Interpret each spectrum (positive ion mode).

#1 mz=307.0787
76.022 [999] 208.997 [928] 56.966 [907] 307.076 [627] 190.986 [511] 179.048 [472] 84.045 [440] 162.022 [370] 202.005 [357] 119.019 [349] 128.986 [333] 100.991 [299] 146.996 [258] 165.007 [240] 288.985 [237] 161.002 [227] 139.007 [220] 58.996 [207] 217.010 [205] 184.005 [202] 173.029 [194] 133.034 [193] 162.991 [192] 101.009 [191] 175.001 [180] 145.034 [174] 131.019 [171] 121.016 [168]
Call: Small ions: 84.045 C4H6NO+. Commonly read as 84.045 (glutamate or glutamine fragment), though other structures fit. Collision energy 27.5.

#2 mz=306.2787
306.279 [999] [C20H36NO+ precursor] 98.060 [162] [C5H8NO+] 67.055 [99] [C5H7+] 69.071 [82] [C5H9+] 81.070 [78] [C6H9+] 55.055 [76] [C4H7+] 137.060 [70] 95.086 [49] [C7H11+] 85.053 [27] 79.055 [26] [C6H7+] 83.086 [21] [C6H11+] 93.070 [20] [C7H9+] 112.076 [20] [C6H10NO+] 109.101 [17] [C8H13+] 91.055 [12] [C7H7+] 208.169 [12] [C13H22NO+ (loss of C7H14)] 55.019 [10] [C3H3O+] 105.070 [10] [C8H9+] 154.123 [9] [C9H16NO+] 57.071 [8] [C4H9+] 86.061 [8] [C4H8NO+] 97.102 [8] [C7H13+] 121.102 [8] [C9H13+] 72.045 [7] [C3H6NO+] 110.096 [7] [C7H12N+] 182.154 [7] [C11H20NO+] 196.170 [7] [C12H22NO+] 222.186 [7] [C14H24NO+ (loss of C6H12)]
Call: Likely formula C20H35NO ([M+H]+, ion C20H36NO+). Estimated probability 0.72. Collision energy 27.5.
Candidates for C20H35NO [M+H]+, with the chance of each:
- 2-[(8Z,11Z)-heptadeca-8,11-dienyl]-4,5-dihydro-1,3-oxazole, CCCCCC=CCC=CCCCCCCCC1=NCCO1, p=0.49
- other, p=0.51

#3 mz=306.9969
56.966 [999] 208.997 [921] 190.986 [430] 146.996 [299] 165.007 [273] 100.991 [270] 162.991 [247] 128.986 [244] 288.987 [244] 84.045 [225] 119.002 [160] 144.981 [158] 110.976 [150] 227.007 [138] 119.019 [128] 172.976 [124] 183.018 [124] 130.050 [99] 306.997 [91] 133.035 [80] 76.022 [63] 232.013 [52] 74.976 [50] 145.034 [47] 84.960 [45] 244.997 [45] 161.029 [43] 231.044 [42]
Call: Likely calcium adduct ion: CaC9H10NO7Na+. Estimated probability 0.61. Collision energy 27.5.

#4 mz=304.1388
142.086 [999] [C7H12NO2+] 184.097 [960] [C9H14NO3+] 85.029 [863] [C4H5O2+] 97.029 [487] [C5H5O2+] 69.071 [475] [C5H9+] 71.086 [220] [C5H11+] 122.060 [211] [C7H8NO+] 208.096 [204] [C11H14NO3+ (loss of C2H8O4)] 245.051 [194] 114.091 [190] [C6H12NO+] 127.039 [156] [C6H7O3+] 150.055 [151] [C8H8NO2+] 69.034 [148] [C4H5O+] 109.029 [126] [C6H5O2+] 138.091 [114] [C8H12NO+] 250.107 [111] [C13H16NO4+ (loss of 3 H2O)] 242.093 [100] 60.045 [98] [C2H6NO+] 179.071 [95] [C10H11O3+] 287.138 [86] 86.024 [78] [C3H4NO2+] 81.034 [77] [C5H5O+] 145.049 [75] [C6H9O4+] 130.065 [74] [C9H8N+] 286.122 [74] 136.076 [71] [C8H10NO+] 103.039 [70] [C4H7O3+] 84.045 [67] [C4H6NO+]
Call: Likely formula C13H21NO7 ([M+H]+, ion C13H22NO7+). Estimated probability 0.79. Collision energy 27.5.

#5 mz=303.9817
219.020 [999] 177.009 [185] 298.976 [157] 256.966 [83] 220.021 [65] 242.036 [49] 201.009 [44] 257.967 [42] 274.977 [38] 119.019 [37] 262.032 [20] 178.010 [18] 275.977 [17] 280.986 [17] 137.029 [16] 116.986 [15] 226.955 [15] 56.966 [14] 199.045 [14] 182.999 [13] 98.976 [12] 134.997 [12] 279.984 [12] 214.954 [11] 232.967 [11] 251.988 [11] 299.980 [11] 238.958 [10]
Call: Reads as metal adduct ion. Estimated probability 0.52. Collision energy 27.5.

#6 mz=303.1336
162.055 [999] [C9H8NO2+] 142.086 [161] [C7H12NO2+] 303.134 [121] [C16H19N2O4+ precursor] 120.045 [112] [C7H6NO+] 140.071 [70] [C7H10NO2+] 110.060 [62] [C6H8NO+] 261.124 [59] [C14H17N2O3+ (loss of C2H2O)] 141.078 [54] 124.076 [44] [C7H10NO+] 134.060 [40] [C8H8NO+] 258.112 [34] 122.060 [33] 279.134 [32] 285.123 [31] 243.114 [30] 153.018 [26] 79.055 [24] 69.071 [23] 81.071 [23] 94.066 [23] 106.066 [23] 163.059 [23] 216.102 [22] 286.107 [21] 154.086 [18] 67.055 [16] 91.055 [16] 164.071 [15]
Call: Ion formula probably C16H19N2O4+. The call may need more than this one scan. Estimated probability 0.69. Collision energy 27.5.

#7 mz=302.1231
86.097 [999] [C5H12N+] 182.081 [978] [C9H12NO3+] 85.029 [820] [C4H5O2+] 140.071 [795] [C7H10NO2+] 97.029 [493] [C5H5O2+] 67.055 [402] [C5H7+] 95.050 [360] [C6H7O+] 206.081 [352] [C11H12NO3+ (loss of C2H8O4)] 70.066 [252] [C4H8N+] 136.076 [211] [C8H10NO+] 112.076 [209] [C6H10NO+] 164.070 [209] [C9H10NO2+] 199.181 [185] 109.029 [183] [C6H5O2+] 178.086 [164] [C10H12NO2+] 69.034 [161] [C4H5O+] 127.039 [159] [C6H7O3+] 69.966 [153] 69.071 [149] [C5H9+] 84.081 [146] [C5H10N+] 152.071 [130] [C8H10NO2+] 154.086 [128] [C8H12NO2+] 81.034 [123] [C5H5O+] 72.081 [116] [C4H10N+] 140.034 [108] [C6H6NO3+] 248.092 [104] [C13H14NO4+ (loss of 3 H2O)] 145.049 [94] [C6H9O4+] 81.070 [92] [C6H9+]
Call: Likely formula C13H19NO7 ([M+H]+, ion C13H20NO7+). Estimated probability 0.82. Collision energy 27.5.
Candidates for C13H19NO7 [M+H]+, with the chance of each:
- CCC1=C(C)C(=O)N(C2OC(CO)C(O)C(O)C2O)C1=O, p=0.39
- other, p=0.61

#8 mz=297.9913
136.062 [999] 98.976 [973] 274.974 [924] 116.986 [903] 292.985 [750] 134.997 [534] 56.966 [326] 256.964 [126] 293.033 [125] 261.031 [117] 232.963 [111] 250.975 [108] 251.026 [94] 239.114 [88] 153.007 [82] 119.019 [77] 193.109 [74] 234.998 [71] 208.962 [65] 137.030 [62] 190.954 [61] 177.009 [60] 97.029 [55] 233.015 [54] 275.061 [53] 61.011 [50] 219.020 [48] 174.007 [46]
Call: Likely calcium adduct ion: CaC15H7O3Na+. Estimated probability 0.55. Collision energy 27.5.

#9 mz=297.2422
95.086 [999] [C7H11+] 69.071 [926] [C5H9+] 279.231 [890] [C18H31O2+ (loss of H2O)] 81.070 [802] [C6H9+] 67.055 [669] [C5H7+] 55.019 [618] [C3H3O+] 139.112 [515] [C9H15O+] 55.055 [449] [C4H7+] 93.070 [410] [C7H9+] 79.055 [385] [C6H7+] 71.086 [371] [C5H11+] 99.081 [366] [C6H11O+] 109.101 [349] [C8H13+] 121.101 [338] [C9H13+] 107.086 [315] [C8H11+] 261.221 [294] [C18H29O+ (loss of 2 H2O)] 83.050 [275] [C5H7O+] 83.086 [251] [C6H11+] 251.237 [235] [C17H31O+ (loss of CH2O2)] 147.117 [188] [C11H15+] 243.211 [182] [C18H27+ (loss of 3 H2O)] 97.065 [177] [C6H9O+] 123.117 [157] [C9H15+] 105.070 [151] [C8H9+] 91.055 [147] [C7H7+] 145.101 [140] [C11H13+] 97.102 [139] [C7H13+] 135.116 [133] [C10H15+]
Call: Likely the lipid FA 18:2;O (C18H32O3, [M+H]+). Estimated probability 0.86. Collision energy 27.5.

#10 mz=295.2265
277.216 [999] [C18H29O2+ (loss of H2O)] 81.034 [822] [C5H5O+] 67.055 [679] [C5H7+] 151.112 [608] [C10H15O+] 81.071 [570] [C6H9+] 69.071 [496] [C5H9+] 95.050 [496] [C6H7O+] 93.070 [455] [C7H9+] 79.055 [362] [C6H7+] 55.055 [292] [C4H7+] 95.086 [248] [C7H11+] 53.039 [242] [C4H5+] 107.086 [240] [C8H11+] 109.102 [239] [C8H13+] 91.055 [236] [C7H7+] 105.070 [227] [C8H9+] 119.085 [192] [C9H11+] 133.101 [185] [C10H13+] 147.117 [170] [C11H15+] 121.101 [154] [C9H13+] 161.133 [153] [C12H17+] 83.050 [147] [C5H7O+] 83.086 [136] [C6H11+] 125.096 [113] [C8H13O+] 135.117 [113] [C10H15+] 259.206 [110] [C18H27O+ (loss of 2 H2O)] 249.222 [106] [C17H29O+ (loss of CH2O2)] 231.211 [100] [C17H27+ (loss of CH2O2 + H2O)]
Call: Tentatively the lipid FA 18:3;O (C18H30O3, [M+H]+). Estimated probability 0.55. Collision energy 27.5.

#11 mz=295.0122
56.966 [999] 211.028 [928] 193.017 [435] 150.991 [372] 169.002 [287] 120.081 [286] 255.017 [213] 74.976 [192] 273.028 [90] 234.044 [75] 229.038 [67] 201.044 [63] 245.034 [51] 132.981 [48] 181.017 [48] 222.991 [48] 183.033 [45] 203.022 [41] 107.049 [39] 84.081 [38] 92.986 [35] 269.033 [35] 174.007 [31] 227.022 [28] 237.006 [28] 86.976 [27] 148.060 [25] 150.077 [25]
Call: Likely calcium adduct ion: CaC11H11O7+. Estimated probability 0.74. Collision energy 27.5.

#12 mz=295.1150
150.077 [999] [C6H8N5+] 136.076 [104] [C8H10NO+] 91.055 [44] [C7H7+] 295.115 [38] [C11H15N6O4+ precursor] 84.081 [36] 97.029 [31] 123.067 [25] 94.040 [24] 120.081 [24] 86.097 [20] 119.049 [19] 72.081 [18] 129.102 [15] 70.066 [14] 137.059 [14] 57.045 [13] 151.075 [12] 85.029 [11]
Call: Ion formula probably C11H15N6O4+. Estimated probability 0.56. Collision energy 27.5.
Candidates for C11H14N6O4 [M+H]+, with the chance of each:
- CNc1ncnc2c1ncn2C1OC(C(=O)O)C(N)C1O, p=0.17
- CC(O)C(NC(=O)N(C)c1ncnc2nc[nH]c12)C(=O)O, p=0.04
- other, p=0.79

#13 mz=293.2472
81.070 [999] [C6H9+] 67.055 [823] [C5H7+] 95.086 [683] [C7H11+] 109.101 [361] [C8H13+] 123.117 [209] [C9H15+] 293.247 [136] [C19H33O2+ precursor] 93.070 [111] [C7H9+] 79.055 [91] [C6H7+] 107.086 [88] [C8H11+] 69.071 [84] [C5H9+] 137.132 [82] [C10H17+] 121.101 [75] [C9H13+] 55.055 [74] [C4H7+] 135.117 [65] [C10H15+] 83.086 [55] [C6H11+] 261.222 [48] [C18H29O+ (loss of CH4O)] 243.210 [46] 131.086 [45] [C10H11+] 119.086 [44] [C9H11+] 91.054 [42] [C7H7+] 173.133 [41] 149.132 [38] 105.070 [31] 133.101 [31] 145.101 [27] 147.116 [27] 159.116 [25] 117.070 [23]
Call: Tentatively the lipid FA 18:3 methyl ester (C19H32O2, [M+H]+). Estimated probability 0.59. Collision energy 27.5.

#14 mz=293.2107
95.050 [999] [C6H7O+] 69.071 [996] [C5H9+] 293.211 [840] [C18H29O3+ precursor] 275.200 [716] [C18H27O2+ (loss of H2O)] 81.071 [533] [C6H9+] 79.055 [433] [C6H7+] 237.148 [429] [C14H21O3+ (loss of C4H8)] 93.070 [394] [C7H9+] 67.055 [354] [C5H7+] 95.086 [326] [C7H11+] 105.070 [283] [C8H9+] 135.080 [255] [C9H11O+] 107.086 [252] [C8H11+] 91.055 [246] [C7H7+] 55.055 [229] [C4H7+] 131.085 [197] [C10H11+] 55.019 [185] [C3H3O+] 133.101 [179] [C10H13+] 107.049 [172] [C7H7O+] 119.086 [157] [C9H11+] 121.102 [151] [C9H13+] 81.034 [149] [C5H5O+] 97.065 [143] [C6H9O+] 109.065 [140] [C7H9O+] 149.095 [124] [C10H13O+] 177.127 [124] [C12H17O+] 147.116 [115] [C11H15+] 159.117 [112] [C12H15+]
Call: Likely formula C18H28O3 ([M+H]+, ion C18H29O3+). Likely class: Fatty Acyls. Estimated probability 0.80. Collision energy 27.5.

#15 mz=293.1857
120.081 [999] [C8H10N+] 86.097 [995] [C5H12N+] 180.102 [756] [C10H14NO2+] 81.071 [92] [C6H9+] 67.055 [72] [C5H7+] 95.086 [71] [C7H11+] 93.070 [68] [C7H9+] 121.065 [60] [C8H9O+] 69.071 [49] [C5H9+] 91.055 [49] [C7H7+] 105.070 [47] [C8H9+] 79.055 [40] [C6H7+] 275.201 [40] 109.102 [38] 55.055 [37] 107.086 [37] 121.101 [37] 163.075 [35] 95.050 [33] 119.086 [33] 293.184 [31] [C16H25N2O3+ precursor] 145.101 [28] 233.165 [27] 148.039 [26] 131.086 [25] 135.117 [25] 149.023 [23] 103.055 [22]
Call: Tentatively COC(=O)C(Cc1ccccc1)NC(=O)C(N)CC(C)C or a related isomer (C16H24N2O3, [M+H]+). Likely class: Carboxylic acids and derivatives. Estimated probability 0.68. Collision energy 27.5.
Candidates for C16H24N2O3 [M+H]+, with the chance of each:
- COC(=O)C(Cc1ccccc1)NC(=O)C(N)CC(C)C, p=0.68
- other, p=0.32

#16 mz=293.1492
148.039 [999] [C8H6NO2+] 293.149 [902] [C15H21N2O4+ precursor] 157.052 [672] [C10H7NO+•] 116.071 [514] [C5H10NO2+] 146.060 [502] [C9H8NO+] 60.082 [470] [C3H10N+] 174.055 [444] [C10H8NO2+] 217.073 [414] [C12H11NO3+•] 202.050 [393] 185.047 [384] 158.060 [378] [C10H8NO+] 58.066 [291] [C3H8N+] 156.044 [257] [C10H6NO+] 234.076 [190] [C12H12NO4+ (loss of C3H9N)] 113.024 [180] [C5H5O3+] 59.074 [147] 120.045 [128] [C7H6NO+] 131.094 [105] 184.039 [104] 130.065 [90] [C9H8N+] 86.097 [86] [C5H12N+] 175.062 [69] 132.044 [64] [C8H6NO+] 130.028 [62] 55.019 [61] [C3H3O+] 92.050 [56] [C6H6N+] 188.070 [55] [C11H10NO2+] 67.055 [54] [C5H7+]
Call: Ion formula probably C15H21N2O4+. Estimated probability 0.53. Collision energy 27.5.

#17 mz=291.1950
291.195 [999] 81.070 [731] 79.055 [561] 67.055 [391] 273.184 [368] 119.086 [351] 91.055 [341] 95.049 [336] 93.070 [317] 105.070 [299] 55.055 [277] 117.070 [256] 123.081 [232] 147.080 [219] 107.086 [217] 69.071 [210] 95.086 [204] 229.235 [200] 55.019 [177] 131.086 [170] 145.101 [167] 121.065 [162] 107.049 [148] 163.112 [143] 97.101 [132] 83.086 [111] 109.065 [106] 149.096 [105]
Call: Mass differences fit H2O to 273.184. Small ions: 163.112 C11H15O+, 149.096 C10H13O+, 147.080 C10H11O+, 145.101 C11H13+, 131.086 C10H11+, 123.081 C8H11O+, 121.065 C8H9O+, 119.086 C9H11+, 117.070 C9H9+, 109.065 C7H9O+, 107.086 C8H11+, 107.049 C7H7O+, 105.070 C8H9+, 97.101 C7H13+, 95.086 C7H11+, 95.049 C6H7O+, 93.070 C7H9+, 91.055 C7H7+, 83.086 C6H11+, 81.070 C6H9+, 79.055 C6H7+. Commonly read as 91.055 (benzyl or tropylium), though other structures fit. Collision energy 27.5.

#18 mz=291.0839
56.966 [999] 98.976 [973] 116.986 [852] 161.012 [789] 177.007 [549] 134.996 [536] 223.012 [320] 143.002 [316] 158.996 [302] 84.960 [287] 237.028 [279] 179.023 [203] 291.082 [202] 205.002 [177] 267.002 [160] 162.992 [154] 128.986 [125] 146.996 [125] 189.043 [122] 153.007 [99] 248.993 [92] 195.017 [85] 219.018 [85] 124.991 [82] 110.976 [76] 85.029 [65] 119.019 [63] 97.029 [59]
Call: Likely calcium adduct ion: CaC7H20N2O6Na+. Estimated probability 0.53. Collision energy 27.5.

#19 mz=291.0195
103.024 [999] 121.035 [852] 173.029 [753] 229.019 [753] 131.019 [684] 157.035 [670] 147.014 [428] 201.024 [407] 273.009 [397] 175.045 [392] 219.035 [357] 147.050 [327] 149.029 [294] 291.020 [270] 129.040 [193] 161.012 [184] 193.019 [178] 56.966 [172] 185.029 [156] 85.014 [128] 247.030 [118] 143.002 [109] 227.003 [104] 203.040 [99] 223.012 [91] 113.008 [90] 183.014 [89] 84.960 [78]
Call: Mass differences fit H2O to 273.009, CO2 to 247.030, CH2O2 + H2O to 227.003. Collision energy 27.5.

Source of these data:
Source given for the study: Opuntia dillenii
Mass spectrometer: Q Exactive
Dataset: Reference metabolome of Opuntia dillenii, several tissues, redundant spectra removed
